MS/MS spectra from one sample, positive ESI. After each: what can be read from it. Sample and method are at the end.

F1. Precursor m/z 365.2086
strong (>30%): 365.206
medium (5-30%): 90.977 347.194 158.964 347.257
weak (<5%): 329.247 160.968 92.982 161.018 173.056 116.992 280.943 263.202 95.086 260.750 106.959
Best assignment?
Formula: undetermined. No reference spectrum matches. Observed at 0.8 min.

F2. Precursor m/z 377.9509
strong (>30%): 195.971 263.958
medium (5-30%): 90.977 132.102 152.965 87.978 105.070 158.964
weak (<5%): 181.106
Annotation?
Reads as inorganic or metal-containing ion. Observed at 0.7 min.

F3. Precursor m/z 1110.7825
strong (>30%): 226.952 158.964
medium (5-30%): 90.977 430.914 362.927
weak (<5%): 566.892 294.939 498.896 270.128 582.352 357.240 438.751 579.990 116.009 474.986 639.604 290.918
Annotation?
Probably not a sample metabolite as such: salt cluster ion, C16H12O28F6Na15+. Observed at 0.9 min.

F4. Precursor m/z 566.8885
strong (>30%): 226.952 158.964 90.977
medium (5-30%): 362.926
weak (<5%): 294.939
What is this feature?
Reads as inorganic or metal-containing ion. Observed at 0.8 min.

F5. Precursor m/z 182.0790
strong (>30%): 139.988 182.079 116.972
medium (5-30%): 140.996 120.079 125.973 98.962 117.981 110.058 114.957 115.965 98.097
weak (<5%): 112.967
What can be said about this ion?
Best ion formula, uncertain: C7H13NNaO3+. A better scan would help confirm this. Some main peaks are unassigned, so the spectrum may be mixed. Observed at 1.1 min.

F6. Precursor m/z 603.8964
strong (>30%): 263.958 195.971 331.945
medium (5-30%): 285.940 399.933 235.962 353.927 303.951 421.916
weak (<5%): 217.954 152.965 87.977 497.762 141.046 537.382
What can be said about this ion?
Reads as inorganic or metal-containing ion. Observed at 1.1 min.

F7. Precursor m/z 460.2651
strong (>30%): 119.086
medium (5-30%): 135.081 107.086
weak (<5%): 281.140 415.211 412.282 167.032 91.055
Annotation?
Tentative formulas, best first: C21H38N3O8+ (80% of fragment height). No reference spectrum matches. Observed at 1.0 min.

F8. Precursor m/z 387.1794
strong (>30%): 105.070 [C8H9+]
medium (5-30%): 331.131 121.065 [C8H9O+] 300.996 183.063
weak (<5%): 117.852
What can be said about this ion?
Tentatively Cc1ccc(C2OC3COC(c4ccc(C)cc4)OC3C(C(O)CO)O2)cc1 (C22H26O6, [M+H]+). Observed at 0.8 min.
Possible structures for C22H26O6 [M+H]+ (probability): 0.59 Cc1ccc(C2OC3COC(c4ccc(C)cc4)OC3C(C(O)CO)O2)cc1; 0.41 none of these

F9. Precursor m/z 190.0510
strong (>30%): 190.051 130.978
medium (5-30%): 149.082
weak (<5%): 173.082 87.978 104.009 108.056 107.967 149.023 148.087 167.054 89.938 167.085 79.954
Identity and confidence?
Precursor loses C3H9N to 130.978. Formula: undetermined. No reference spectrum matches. Observed at 1.0 min.

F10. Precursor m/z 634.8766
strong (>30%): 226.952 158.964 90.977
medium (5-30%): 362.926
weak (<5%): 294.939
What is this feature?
Reads as inorganic or metal-containing ion. Observed at 0.9 min.

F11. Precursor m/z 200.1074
strong (>30%): 121.065 [C8H9O+ (loss of C5H5N)]
medium (5-30%): 90.977 80.050 [C5H6N+ (loss of C8H8O)] 200.106 [C13H14NO+ (precursor)]
weak (<5%): 93.071 [C7H9+ (loss of C6H5NO)] 159.067 160.075 91.055
What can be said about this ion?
Composition C13H14NO+; not identified further. Observed at 0.7 min.
Possible structures (probability): 0.49 4-(2-pyridin-1-ium-1-ylethyl)phenolate, [O-]c1ccc(CC[n+]2ccccc2)cc1 as [M]+; 0.07 2-(2-pyridin-1-ium-1-ylethyl)phenol, Oc1ccccc1CC[n+]1ccccc1 as [M]+; 0.44 none of these

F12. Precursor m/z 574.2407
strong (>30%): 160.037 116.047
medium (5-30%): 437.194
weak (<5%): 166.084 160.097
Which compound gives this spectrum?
Tentative formulas, best first: C31H37NNaO8+ (94% of fragment height); C26H41NO11P+ (94% of fragment height). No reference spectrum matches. Observed at 0.8 min.

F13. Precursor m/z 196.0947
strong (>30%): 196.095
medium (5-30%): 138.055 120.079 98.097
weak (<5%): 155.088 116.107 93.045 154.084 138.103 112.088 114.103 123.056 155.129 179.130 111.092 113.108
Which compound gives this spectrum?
Best ion formula, uncertain: C8H15NNaO3+. Observed at 0.8 min.

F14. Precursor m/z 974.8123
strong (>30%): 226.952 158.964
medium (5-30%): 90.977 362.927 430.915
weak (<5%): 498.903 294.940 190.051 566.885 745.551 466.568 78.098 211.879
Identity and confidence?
Probably not a sample metabolite as such: salt cluster ion, C14H10O24F6Na13+. Observed at 0.9 min.

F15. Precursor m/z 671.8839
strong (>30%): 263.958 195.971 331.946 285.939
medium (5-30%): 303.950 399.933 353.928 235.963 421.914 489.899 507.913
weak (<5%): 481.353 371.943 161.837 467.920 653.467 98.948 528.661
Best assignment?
Reads as inorganic or metal-containing ion. Observed at 1.1 min.

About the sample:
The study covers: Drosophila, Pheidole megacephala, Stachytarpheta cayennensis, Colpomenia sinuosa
Mass spectrometer: Q Exactive
Material: insect
Latitude and longitude as deposited: 21.64 N, 158.07 W
Extract: methanol-water (4:1)
Method: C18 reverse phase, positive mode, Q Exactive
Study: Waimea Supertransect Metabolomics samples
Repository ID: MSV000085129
